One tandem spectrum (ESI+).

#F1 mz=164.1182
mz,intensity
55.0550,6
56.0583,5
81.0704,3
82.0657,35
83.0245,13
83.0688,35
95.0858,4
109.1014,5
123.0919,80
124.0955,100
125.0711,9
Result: Tentative composition C9H14N3+. Much of the strong signal is not assigned to this ion. Retention time: 15.4 min.

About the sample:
MS platform: Q Exactive HF
Preparation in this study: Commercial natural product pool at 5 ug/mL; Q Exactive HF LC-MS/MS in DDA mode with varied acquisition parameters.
Run details: dose: 5 ug/mL; method: DDA, isotope exclusion off; material: commercial natural products pool
Data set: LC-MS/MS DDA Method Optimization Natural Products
Keywords: Natural compounds, Parameters, DDA
MassIVE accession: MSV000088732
